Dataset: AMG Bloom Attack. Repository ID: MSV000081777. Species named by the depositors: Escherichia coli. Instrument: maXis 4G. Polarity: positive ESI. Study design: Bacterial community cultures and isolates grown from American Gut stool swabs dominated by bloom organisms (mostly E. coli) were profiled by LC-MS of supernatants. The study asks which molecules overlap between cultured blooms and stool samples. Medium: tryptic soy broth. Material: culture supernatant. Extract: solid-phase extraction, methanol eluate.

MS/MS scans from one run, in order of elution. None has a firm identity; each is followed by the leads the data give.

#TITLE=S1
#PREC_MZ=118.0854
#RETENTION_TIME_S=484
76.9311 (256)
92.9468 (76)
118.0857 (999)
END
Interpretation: The ion is C5H12NO2+. A better scan would help confirm this.

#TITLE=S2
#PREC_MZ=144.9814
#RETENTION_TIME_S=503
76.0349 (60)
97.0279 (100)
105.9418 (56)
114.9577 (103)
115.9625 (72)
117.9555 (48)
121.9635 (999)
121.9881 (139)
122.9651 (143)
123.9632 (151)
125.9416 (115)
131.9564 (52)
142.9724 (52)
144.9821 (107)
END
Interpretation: Ion formula probably C2H7ClO3P+. A better scan would help confirm this. Some main peaks are unassigned, so the spectrum may be mixed.

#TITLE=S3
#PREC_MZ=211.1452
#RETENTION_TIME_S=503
86.0959 (296) = C5H12N+
126.0778 (82)
141.9622 (56)
151.0953 (36)
176.0650 (66)
183.1561 (56)
184.1543 (74)
195.0947 (56)
211.1448 (999) = C11H19N2O2+ precursor
END
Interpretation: Likely formula C11H18N2O2 ([M+H]+, ion C11H19N2O2+). Class: Carboxylic acids and derivatives. A better scan would help confirm this. Estimated probability 0.82.
Ranked candidates for C11H18N2O2 [M+H]+: Cyclo(proline-leucine), CC(C)CC1NC(=O)C2CCCN2C1=O: 19%; other: 81%

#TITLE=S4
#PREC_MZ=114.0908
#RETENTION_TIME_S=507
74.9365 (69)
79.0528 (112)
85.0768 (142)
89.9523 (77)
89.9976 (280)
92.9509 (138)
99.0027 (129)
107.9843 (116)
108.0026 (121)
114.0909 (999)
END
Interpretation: The ion is C6H12NO+. A better scan would help confirm this.

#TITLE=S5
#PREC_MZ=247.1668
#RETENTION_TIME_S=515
80.9436 (109)
107.0625 (83)
118.9670 (75)
121.0868 (87)
124.0866 (999) = C6H10N3+
125.0839 (87)
148.0818 (106)
181.9777 (68)
183.9928 (64)
190.0909 (68)
203.1013 (64) = C9H11N6+ (C3H8 lost)
204.1498 (79)
206.0820 (83)
213.0540 (68)
END
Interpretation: Ion formula probably C12H19N6+. Estimated probability 0.79.

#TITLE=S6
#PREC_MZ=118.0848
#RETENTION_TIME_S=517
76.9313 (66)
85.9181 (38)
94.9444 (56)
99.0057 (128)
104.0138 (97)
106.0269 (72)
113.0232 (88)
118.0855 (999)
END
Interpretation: Reads as inorganic or metal-containing ion. A better scan would help confirm this. Estimated probability 0.70.

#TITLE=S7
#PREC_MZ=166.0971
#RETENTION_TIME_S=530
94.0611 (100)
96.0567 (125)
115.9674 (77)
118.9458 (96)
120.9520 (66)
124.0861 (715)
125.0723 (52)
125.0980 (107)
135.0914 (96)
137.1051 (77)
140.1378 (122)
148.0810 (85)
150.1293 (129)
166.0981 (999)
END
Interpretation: The ion is C8H12N3O+. A better scan would help confirm this.

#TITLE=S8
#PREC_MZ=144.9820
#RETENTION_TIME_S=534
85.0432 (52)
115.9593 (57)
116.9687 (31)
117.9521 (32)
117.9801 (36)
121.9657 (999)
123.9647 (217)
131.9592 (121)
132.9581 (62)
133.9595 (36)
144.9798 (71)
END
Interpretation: Reads as inorganic or metal-containing ion. Estimated probability 0.80.

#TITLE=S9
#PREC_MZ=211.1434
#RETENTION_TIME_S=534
86.0947 (205) = C5H12N+
98.0410 (154)
109.1006 (192) = C8H13+
124.0746 (90) = C7H10NO+ (C4H9NO lost)
128.0399 (81)
137.1332 (102) = C10H17+ (CH2N2O2 lost)
150.0651 (90)
154.0712 (81)
169.1812 (145)
185.0568 (90)
211.1440 (999) = C11H19N2O2+ precursor
END
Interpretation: Likely formula C11H18N2O2 ([M+H]+, ion C11H19N2O2+). A better scan would help confirm this. Estimated probability 0.73.

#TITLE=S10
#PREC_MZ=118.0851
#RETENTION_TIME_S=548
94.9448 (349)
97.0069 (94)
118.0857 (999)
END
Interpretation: Ion formula probably C5H12NO2+. A better scan would help confirm this.

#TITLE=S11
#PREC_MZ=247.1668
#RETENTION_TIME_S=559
80.9483 (112)
96.0828 (68)
124.0868 (999) = C6H10N3+
125.0908 (53)
166.0966 (71)
166.1601 (94)
183.9698 (71)
189.1026 (74)
201.1392 (106)
218.1430 (100)
229.1260 (85)
247.1665 (91) = C12H19N6+ precursor
END
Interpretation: The ion is C12H19N6+. A better scan would help confirm this. Estimated probability 0.97.

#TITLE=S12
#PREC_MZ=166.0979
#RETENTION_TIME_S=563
80.9489 (149)
83.0588 (87) = C4H7N2+ (C4H5NO lost)
83.0814 (73)
84.0381 (67)
107.0567 (84)
108.0809 (90) = C7H10N+ (CH2N2O lost)
123.0742 (70)
123.0934 (70)
124.0576 (62)
124.0869 (999) = C6H10N3+ (C2H2O lost)
148.0863 (73) = C8H10N3+ (H2O lost)
151.0595 (76)
152.9948 (98)
166.0965 (758) = C8H12N3O+ precursor
END
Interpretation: Likely formula C8H11N3O ([M+H]+, ion C8H12N3O+). Class: Organonitrogen compounds. A better scan would help confirm this. Estimated probability 0.93.
Ranked candidates for C8H11N3O [M+H]+: N-(2,5-dimethylpyrimidin-4-yl)acetamide, CC(=O)Nc1nc(C)ncc1C (in silico): 7%; N-(2,6-dimethylpyrimidin-4-yl)acetamide, CC(=O)Nc1cc(C)nc(C)n1 (in silico): 6%; N-(4,6-dimethylpyrimidin-2-yl)acetamide, CC(=O)Nc1nc(C)cc(C)n1: 5%; other: 82%

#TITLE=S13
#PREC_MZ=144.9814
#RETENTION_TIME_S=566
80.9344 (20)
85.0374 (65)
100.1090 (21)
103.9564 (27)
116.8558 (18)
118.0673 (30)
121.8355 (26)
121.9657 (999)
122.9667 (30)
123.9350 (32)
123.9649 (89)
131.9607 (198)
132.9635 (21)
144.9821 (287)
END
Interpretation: Reads as inorganic or metal-containing ion. Estimated probability 0.80.

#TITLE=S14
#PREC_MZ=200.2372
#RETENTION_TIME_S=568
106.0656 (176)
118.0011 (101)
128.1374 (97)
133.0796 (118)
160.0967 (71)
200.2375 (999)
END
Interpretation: Ion formula probably C13H30N+.

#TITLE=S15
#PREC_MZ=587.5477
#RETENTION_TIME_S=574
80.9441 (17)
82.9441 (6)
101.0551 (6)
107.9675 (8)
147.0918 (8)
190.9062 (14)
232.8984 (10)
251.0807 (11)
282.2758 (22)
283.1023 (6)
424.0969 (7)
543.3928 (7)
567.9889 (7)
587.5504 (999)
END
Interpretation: The ion is C36H72N2NaO2+. This ion alone may not settle the call.

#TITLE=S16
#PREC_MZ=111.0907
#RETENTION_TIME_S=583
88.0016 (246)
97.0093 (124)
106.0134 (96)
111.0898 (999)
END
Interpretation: Ion formula probably C6H11N2+. A better scan would help confirm this.

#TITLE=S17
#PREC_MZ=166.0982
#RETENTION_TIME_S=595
83.0614 (73) = C4H7N2+ (C4H5NO lost)
84.0456 (122) = C4H6NO+ (C4H6N2 lost)
106.0675 (87)
107.0602 (55) = C6H7N2+ (C2H5NO lost)
123.0909 (96) = C7H11N2+ (HNCO lost)
124.0861 (999) = C6H10N3+ (C2H2O lost)
125.0750 (299)
148.0878 (84)
149.0688 (49) = C8H9N2O+ (NH3 lost)
END
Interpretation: Likely formula C8H11N3O ([M+H]+, ion C8H12N3O+). Estimated probability 0.80.
Ranked candidates for C8H11N3O [M+H]+: N-(2,4-diaminophenyl)acetamide, CC(=O)Nc1ccc(N)cc1N: 6%; CC(=O)Nc1ccc(C)c(N)n1 (in silico): 5%; CC(=O)Nc1nc(N)ccc1C (in silico): 4%; CC(=O)Nc1cc(C)cc(N)n1 (in silico): 4%; other: 81%

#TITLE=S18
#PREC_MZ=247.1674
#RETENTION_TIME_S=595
80.9454 (227)
124.0855 (999) = C6H10N3+
125.0894 (60)
126.0011 (43)
135.9682 (69)
162.9069 (63)
165.1180 (118)
166.1077 (63) = C7H12N5+ (C5H7N lost)
176.9939 (57)
181.9741 (63)
188.9958 (63)
194.9911 (66)
206.0961 (72)
212.8818 (72)
END
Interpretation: The ion is C12H19N6+. A better scan would help confirm this. Estimated probability 0.91.

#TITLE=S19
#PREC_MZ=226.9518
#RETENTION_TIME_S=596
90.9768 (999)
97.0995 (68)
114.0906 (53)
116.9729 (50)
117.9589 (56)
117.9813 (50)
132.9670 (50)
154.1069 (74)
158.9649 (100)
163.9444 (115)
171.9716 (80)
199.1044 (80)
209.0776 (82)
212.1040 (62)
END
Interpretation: Likely salt cluster ion: C3HO4F3Na3+. A better scan would help confirm this. Estimated probability 0.95.

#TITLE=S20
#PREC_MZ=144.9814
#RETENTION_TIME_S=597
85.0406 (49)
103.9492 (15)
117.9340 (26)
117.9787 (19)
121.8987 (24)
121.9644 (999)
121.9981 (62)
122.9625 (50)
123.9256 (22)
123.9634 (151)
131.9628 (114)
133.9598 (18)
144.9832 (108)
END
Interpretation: Reads as inorganic or metal-containing ion. Estimated probability 0.80.

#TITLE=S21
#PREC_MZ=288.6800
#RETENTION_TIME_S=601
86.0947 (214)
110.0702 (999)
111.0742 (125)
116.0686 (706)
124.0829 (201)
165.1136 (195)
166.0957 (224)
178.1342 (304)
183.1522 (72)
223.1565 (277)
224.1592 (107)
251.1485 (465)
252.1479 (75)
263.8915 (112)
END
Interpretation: Small ions: 86.0947 C5H12N+. Possible markers: 86.0947 (leucine or isoleucine immonium).

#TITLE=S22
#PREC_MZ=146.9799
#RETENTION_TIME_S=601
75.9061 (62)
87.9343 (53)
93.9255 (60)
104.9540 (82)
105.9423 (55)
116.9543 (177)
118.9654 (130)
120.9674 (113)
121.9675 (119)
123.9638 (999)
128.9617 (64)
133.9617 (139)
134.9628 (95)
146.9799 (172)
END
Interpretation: Reads as inorganic or metal-containing ion. Estimated probability 0.80.

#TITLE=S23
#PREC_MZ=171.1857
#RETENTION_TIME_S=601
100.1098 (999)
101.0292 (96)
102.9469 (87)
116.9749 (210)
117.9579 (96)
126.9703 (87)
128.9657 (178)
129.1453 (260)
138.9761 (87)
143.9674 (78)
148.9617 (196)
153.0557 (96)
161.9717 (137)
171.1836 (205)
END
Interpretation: Ion formula probably C10H23N2+. A better scan would help confirm this. Some main peaks are unassigned, so the spectrum may be mixed.

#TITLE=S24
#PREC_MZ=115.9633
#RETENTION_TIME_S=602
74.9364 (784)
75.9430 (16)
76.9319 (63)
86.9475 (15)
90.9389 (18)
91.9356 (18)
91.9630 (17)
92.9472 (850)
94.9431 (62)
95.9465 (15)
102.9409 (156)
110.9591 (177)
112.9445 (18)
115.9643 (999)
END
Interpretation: Reads as inorganic or metal-containing ion. Estimated probability 0.80.

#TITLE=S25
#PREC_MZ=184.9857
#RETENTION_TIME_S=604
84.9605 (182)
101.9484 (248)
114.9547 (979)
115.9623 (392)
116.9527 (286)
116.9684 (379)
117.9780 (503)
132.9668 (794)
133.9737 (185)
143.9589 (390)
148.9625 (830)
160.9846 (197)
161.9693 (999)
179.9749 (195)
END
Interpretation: Reads as inorganic or metal-containing ion. Estimated probability 0.80.

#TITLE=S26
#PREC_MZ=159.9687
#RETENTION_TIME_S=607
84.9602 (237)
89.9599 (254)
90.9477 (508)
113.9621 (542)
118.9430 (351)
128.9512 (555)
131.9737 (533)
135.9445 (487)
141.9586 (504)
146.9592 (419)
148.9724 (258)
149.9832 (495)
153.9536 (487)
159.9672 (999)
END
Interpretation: Reads as inorganic or metal-containing ion. A better scan would help confirm this. Estimated probability 0.78.

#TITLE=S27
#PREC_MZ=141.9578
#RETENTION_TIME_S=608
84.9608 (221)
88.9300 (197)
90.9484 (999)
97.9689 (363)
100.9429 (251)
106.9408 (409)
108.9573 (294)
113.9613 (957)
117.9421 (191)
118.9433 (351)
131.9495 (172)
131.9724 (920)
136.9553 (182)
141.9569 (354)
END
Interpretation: Reads as inorganic or metal-containing ion. Estimated probability 0.80.

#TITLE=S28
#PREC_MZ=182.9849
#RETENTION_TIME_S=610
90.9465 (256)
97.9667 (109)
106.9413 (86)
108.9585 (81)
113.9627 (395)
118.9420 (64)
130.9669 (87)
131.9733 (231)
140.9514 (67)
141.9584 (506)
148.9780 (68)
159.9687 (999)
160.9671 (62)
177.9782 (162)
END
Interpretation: Reads as inorganic or metal-containing ion. Estimated probability 0.80.

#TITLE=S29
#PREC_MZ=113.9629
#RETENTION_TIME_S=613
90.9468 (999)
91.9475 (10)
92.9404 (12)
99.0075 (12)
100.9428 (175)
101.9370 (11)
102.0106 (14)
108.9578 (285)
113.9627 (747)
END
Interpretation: Likely iron adduct ion: FeC2H4NO+. A better scan would help confirm this. Estimated probability 0.92.
